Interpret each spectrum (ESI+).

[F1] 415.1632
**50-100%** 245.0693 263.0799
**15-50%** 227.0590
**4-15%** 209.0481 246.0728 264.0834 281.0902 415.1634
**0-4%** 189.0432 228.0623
Ranked ion formulas (unconfirmed): C20H23N4O6+, score 0.10; C23H22F3N2O2+, score 0.08. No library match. Observed at 210 s.

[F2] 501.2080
**50-100%** 501.2082 [precursor]
**15-50%** 107.0483
**4-15%** 185.0458 [C8H9O5+] 268.0962 291.0906
**0-4%** 158.9961 177.0068 225.0426 309.0978 355.1207
Tentatively OCC1OC(OC(CCc2ccc(O)cc2)CC(O)CCc2ccc(O)cc2)C(O)C(O)C1O or a related isomer (C25H34O9, [M+Na]+). Observed at 217 s.
Chance of each structure for C25H34O9 [M+Na]+: OCC1OC(OC(CCc2ccc(O)cc2)CC(O)CCc2ccc(O)cc2)C(O)C(O)C1O: 0.50 | none of these: 0.50

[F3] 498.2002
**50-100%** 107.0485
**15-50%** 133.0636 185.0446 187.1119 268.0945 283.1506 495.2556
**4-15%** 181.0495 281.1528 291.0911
Ranked ion formulas (unconfirmed): C23H32NO11+, score 0.12; C20H38NO9P2+, score 0.09. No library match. Observed at 217 s.

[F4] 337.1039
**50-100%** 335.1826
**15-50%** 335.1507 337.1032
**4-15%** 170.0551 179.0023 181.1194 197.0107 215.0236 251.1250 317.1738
Ion formula C18H18NaO5+; adduct and structure open. Another ion of the same compound would help confirm this. Observed at 219 s.

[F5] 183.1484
**50-100%** 72.0808 [C4H10N+] 105.0329
**15-50%** 95.0480 [C6H7O+] 100.9914 163.0275
**4-15%** 77.0381 [C6H5+] 119.0001 137.0117 145.0160 176.9830
Tentative composition C10H19N2O+. This scan alone may not settle the call. Observed at 220 s.

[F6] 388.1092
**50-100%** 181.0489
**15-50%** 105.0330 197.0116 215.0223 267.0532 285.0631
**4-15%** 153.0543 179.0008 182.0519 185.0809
No formula scored well. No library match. Observed at 223 s.

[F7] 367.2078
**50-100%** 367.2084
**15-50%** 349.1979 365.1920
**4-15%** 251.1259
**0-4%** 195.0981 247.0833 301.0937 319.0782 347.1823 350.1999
Tentative composition C18H32NaO6+. This scan alone may not settle the call. Observed at 225 s.

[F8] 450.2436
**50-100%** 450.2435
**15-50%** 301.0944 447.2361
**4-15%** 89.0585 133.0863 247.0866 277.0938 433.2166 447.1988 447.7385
Precursor loses NH3 to 433.2166. Fragments with one fitting formula: 89.0585 C4H9O2+. Often a marker: 89.0585 (polyethylene glycol unit); isomers are possible. No formula scored well. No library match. Observed at 226 s.

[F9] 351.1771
**50-100%** 235.0933 [C11H16NaO4+] 351.1787 [precursor]
**15-50%** 277.1031 [C13H18NaO5+] 333.2021 349.1609
**4-15%** 236.0970 251.1232 [C12H20NaO4+] 293.1357 334.2059 349.1950
Tentative composition C17H28NaO6+. Observed at 233 s.

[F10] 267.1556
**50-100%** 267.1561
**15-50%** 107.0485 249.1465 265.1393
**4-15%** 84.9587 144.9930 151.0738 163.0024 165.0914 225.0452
Tentative composition C13H24NaO4+. This scan alone may not settle the call. Observed at 234 s.

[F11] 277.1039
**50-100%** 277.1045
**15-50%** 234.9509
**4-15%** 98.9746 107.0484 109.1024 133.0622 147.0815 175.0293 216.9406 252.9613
Reads as inorganic or metal-containing ion. This scan alone may not settle the call. Observed at 234 s.

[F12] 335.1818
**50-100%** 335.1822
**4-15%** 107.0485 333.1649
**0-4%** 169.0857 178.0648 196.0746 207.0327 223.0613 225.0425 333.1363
Tentative composition C17H28NaO5+. Another ion of the same compound would help confirm this. Observed at 235 s.

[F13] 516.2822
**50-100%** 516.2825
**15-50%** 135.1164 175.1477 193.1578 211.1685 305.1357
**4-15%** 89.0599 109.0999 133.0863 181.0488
Fragments with one fitting formula: 89.0599 C4H9O2+. Often a marker: 89.0599 (polyethylene glycol unit); isomers are possible. No formula scored well. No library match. Observed at 235 s.

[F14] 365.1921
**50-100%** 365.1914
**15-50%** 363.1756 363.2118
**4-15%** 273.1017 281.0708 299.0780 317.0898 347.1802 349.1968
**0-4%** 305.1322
Tentative composition C16H33N2O3S2+. This scan alone may not settle the call. Observed at 238 s.

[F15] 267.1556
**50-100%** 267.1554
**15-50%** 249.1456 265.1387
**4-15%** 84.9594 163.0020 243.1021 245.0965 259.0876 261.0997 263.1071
Tentative composition C13H24NaO4+. This scan alone may not settle the call. Observed at 239 s.

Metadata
Source: Homo sapiens
Mass spectrometer: impact
Method: C18 RP-UHPLC, positive mode, Bruker Maxis Impact
Title: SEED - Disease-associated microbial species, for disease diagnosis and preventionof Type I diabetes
